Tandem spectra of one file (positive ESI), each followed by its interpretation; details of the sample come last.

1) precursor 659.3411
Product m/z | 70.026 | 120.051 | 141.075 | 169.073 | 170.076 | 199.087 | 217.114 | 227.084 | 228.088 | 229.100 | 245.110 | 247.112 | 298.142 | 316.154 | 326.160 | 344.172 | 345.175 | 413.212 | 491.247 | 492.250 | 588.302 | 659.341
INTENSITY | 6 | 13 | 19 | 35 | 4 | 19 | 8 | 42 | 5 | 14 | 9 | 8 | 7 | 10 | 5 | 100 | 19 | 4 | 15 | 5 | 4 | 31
ion | - | - | - | C8H11NO3+• | - | C12H11N2O+ | - | - | - | C18H13+ | C5H17N4O7+ | C18H15O+ | - | C18H22NO4+ | - | C17H22N5O3+ | - | - | C19H35N6O9+ | - | C29H42N5O8+ | precursor
Annotation?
Ion formula probably C32H47N6O9+. The call may need more than this one scan. Confidence 0.68. It comes off at 3.0 min.
Candidates for C32H46N6O9 [M+H]+, with the chance of each: CC(N)C(=O)N1CCCC1C(=O)NC(Cc1ccccc1)C(=O)N1CCCC1C(=O)NC(CCC(=O)O)C(=O)NC(C(=O)O)C(C)C (in silico), p=0.15; not listed, p=0.85

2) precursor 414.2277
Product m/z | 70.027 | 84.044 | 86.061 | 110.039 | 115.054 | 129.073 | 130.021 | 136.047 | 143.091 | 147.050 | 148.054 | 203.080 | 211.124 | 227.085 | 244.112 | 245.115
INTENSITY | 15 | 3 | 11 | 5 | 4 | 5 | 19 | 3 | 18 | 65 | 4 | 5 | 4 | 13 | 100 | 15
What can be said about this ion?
Likely magnesium adduct ion: MgC18H36N3O4S+. Confidence 0.63. It comes off at 1.0 min.

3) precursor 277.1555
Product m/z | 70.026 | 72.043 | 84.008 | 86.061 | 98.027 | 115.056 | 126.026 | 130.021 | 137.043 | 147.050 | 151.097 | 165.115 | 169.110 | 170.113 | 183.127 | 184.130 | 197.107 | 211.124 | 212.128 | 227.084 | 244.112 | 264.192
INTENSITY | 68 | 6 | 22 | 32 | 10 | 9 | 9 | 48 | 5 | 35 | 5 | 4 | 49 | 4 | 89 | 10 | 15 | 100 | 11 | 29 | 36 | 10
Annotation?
Fragments with one fitting formula: 84.008 C3H2NO2+. It comes off at 2.6 min.

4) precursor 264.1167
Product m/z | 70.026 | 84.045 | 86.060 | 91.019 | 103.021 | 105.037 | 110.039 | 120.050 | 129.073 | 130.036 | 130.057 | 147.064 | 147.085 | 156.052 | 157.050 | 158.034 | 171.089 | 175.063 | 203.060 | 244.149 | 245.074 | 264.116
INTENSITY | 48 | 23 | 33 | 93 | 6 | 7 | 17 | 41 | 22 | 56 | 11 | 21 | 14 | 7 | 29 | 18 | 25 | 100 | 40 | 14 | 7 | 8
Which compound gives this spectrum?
Fragments with one fitting formula: 86.060 C4H8NO+, 84.045 C4H6NO+. It comes off at 1.1 min.

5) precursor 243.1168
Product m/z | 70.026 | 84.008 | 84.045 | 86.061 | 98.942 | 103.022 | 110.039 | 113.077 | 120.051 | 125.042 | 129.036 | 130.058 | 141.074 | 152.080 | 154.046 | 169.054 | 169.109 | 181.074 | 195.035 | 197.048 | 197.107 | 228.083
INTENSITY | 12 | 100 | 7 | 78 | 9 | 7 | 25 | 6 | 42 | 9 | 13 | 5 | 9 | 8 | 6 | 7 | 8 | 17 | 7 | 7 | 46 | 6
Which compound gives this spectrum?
Fragments with one fitting formula: 84.045 C4H6NO+, 84.008 C3H2NO2+. It comes off at 2.1 min.

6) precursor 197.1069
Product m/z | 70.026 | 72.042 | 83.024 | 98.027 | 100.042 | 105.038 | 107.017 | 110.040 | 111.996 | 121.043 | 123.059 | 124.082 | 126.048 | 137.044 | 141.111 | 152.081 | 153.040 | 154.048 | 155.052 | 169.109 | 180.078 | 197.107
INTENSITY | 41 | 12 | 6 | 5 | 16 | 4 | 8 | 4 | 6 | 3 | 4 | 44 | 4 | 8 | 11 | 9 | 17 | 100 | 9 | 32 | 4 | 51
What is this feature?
Not annotated. It comes off at 1.5 min.

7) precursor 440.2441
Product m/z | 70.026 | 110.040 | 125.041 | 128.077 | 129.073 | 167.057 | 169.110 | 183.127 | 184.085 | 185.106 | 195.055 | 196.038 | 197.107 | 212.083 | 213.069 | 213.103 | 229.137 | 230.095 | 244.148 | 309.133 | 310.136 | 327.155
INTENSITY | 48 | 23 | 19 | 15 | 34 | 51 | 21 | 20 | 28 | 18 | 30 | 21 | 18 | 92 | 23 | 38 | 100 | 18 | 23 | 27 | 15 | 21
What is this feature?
Unknown. It comes off at 2.2 min.

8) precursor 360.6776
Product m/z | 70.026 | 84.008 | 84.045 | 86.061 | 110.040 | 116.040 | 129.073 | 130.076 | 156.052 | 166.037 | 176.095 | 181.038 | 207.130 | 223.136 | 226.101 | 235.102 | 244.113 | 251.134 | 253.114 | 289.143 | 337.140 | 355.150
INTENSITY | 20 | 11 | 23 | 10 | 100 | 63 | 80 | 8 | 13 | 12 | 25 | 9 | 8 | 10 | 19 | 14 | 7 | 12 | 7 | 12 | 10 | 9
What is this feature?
Fragments with one fitting formula: 84.045 C4H6NO+, 84.008 C3H2NO2+. It comes off at 1.7 min.

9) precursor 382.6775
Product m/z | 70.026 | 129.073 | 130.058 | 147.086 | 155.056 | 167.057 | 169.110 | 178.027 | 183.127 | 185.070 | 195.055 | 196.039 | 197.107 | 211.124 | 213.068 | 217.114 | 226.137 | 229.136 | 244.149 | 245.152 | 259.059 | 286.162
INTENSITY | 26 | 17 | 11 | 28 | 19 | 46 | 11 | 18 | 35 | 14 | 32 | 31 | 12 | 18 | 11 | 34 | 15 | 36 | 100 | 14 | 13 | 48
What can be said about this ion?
Not annotated. It comes off at 2.3 min.

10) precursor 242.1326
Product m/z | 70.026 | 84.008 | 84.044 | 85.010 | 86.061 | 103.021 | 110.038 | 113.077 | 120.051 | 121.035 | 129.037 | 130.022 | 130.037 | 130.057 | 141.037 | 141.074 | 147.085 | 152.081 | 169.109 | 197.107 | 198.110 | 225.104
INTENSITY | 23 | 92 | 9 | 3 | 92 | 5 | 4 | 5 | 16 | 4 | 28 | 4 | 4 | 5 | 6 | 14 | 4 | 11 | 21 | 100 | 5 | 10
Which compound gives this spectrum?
Fragments with one fitting formula: 84.044 C4H6NO+. It comes off at 1.1 min.

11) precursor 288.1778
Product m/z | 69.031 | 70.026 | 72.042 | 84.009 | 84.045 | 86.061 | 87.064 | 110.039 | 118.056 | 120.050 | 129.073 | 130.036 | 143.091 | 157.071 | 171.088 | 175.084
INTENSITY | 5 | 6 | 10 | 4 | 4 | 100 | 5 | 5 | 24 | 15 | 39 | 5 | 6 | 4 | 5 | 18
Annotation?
Likely magnesium adduct ion: MgC11H26N3O4+. Confidence 0.55. It comes off at 2.2 min.

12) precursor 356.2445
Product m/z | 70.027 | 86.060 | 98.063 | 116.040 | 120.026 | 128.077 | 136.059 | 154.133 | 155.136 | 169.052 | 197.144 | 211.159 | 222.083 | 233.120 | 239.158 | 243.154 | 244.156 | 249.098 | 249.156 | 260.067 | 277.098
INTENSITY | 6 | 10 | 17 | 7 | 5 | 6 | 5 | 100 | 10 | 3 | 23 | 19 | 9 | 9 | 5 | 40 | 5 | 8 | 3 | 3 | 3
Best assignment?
Fragments with one fitting formula: 154.133 C8H16N3+, 86.060 C4H8NO+. It comes off at 3.3 min.

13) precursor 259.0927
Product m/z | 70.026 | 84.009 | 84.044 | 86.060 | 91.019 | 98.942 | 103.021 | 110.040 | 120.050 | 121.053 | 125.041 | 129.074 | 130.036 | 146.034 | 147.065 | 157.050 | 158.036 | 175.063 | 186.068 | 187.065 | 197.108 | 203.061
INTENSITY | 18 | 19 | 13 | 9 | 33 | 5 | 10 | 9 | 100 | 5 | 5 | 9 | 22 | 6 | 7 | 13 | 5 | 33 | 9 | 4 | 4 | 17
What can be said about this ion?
Fragments with one fitting formula: 147.065 C6H11O4+, 86.060 C4H8NO+, 84.044 C4H6NO+, 84.009 C3H2NO2+. It comes off at 1.1 min.

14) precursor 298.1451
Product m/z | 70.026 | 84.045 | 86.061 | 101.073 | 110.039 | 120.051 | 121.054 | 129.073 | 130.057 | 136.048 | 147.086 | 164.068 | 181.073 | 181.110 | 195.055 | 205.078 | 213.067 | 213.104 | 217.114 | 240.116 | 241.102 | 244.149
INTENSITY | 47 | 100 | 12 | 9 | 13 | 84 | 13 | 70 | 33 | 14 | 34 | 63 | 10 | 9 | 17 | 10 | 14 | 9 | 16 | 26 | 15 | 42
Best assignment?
Fragments with one fitting formula: 84.045 C4H6NO+. It comes off at 1.4 min.

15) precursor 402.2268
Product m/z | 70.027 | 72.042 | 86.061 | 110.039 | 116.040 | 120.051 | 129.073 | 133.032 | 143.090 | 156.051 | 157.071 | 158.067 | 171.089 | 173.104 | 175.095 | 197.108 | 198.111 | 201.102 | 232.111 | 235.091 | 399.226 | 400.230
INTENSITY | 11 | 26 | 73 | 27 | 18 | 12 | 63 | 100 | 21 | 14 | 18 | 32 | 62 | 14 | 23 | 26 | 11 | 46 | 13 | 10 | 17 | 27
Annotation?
No confident match or formula. It comes off at 1.0 min.

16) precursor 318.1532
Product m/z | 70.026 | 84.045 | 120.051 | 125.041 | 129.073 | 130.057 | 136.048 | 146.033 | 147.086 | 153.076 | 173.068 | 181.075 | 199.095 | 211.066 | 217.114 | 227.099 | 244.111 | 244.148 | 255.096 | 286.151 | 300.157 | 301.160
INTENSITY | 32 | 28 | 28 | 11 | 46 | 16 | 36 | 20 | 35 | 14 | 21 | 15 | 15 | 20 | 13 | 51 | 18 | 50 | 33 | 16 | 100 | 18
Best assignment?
Fragments with one fitting formula: 153.076 C5H13O5+, 84.045 C4H6NO+. It comes off at 1.7 min.

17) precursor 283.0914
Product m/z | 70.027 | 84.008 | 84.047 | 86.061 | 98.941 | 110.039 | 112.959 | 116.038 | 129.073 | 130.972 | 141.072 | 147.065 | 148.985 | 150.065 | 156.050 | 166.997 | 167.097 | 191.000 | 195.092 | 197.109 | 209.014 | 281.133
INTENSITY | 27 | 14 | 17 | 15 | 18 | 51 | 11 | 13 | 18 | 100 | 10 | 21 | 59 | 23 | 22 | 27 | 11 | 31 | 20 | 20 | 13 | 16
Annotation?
Fragments with one fitting formula: 147.065 C6H11O4+, 84.008 C3H2NO2+. It comes off at 1.6 min.

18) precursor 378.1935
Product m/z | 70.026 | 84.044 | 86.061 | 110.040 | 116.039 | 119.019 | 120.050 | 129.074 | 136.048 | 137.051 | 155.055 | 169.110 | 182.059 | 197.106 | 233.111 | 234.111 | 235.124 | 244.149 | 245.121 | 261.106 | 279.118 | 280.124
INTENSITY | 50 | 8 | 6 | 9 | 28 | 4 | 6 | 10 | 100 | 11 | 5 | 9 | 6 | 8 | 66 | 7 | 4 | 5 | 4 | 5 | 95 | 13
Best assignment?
Likely magnesium adduct ion: MgC11H31N4O7Na+. A better scan would help confirm this. Confidence 0.70. It comes off at 2.1 min.

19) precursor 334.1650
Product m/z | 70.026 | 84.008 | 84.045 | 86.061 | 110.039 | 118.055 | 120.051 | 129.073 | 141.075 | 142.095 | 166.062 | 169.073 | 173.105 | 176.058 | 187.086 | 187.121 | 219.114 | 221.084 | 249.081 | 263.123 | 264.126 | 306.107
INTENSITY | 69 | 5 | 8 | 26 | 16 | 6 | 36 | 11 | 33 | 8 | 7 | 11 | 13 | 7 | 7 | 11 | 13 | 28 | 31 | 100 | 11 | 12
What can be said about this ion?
Fragments with one fitting formula: 84.045 C4H6NO+, 84.008 C3H2NO2+. It comes off at 2.4 min.

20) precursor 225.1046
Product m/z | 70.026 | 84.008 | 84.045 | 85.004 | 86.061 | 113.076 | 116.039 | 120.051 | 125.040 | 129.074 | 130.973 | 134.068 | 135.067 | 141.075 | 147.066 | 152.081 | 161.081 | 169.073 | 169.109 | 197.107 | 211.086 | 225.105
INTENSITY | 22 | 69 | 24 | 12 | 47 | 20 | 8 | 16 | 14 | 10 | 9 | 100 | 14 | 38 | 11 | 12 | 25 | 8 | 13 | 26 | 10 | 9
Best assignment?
Fragments with one fitting formula: 84.045 C4H6NO+. It comes off at 1.1 min.

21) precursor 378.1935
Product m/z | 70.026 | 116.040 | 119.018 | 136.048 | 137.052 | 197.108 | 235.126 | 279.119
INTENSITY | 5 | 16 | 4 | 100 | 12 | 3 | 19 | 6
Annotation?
Likely magnesium adduct ion: MgC11H31N4O7Na+. Confidence 0.76. It comes off at 1.7 min.

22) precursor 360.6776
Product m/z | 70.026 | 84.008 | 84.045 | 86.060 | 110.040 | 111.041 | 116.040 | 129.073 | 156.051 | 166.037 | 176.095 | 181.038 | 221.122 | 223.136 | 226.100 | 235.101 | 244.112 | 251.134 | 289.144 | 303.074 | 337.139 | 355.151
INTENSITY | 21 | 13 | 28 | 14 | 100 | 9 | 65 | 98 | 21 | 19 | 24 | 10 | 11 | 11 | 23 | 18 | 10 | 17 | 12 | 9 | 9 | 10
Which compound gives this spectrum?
Fragments with one fitting formula: 86.060 C4H8NO+, 84.045 C4H6NO+, 84.008 C3H2NO2+. It comes off at 1.3 min.

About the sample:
Species named by the depositors: Skin microbe isolates
Instrument: impact HD
Run details: setting: human skin isolate; material: culture extract of skin isolate; medium: TSB; extract: SPE HLB, 100% MeOH elution
Study: Human Skin Microbiome Isolates
Keywords: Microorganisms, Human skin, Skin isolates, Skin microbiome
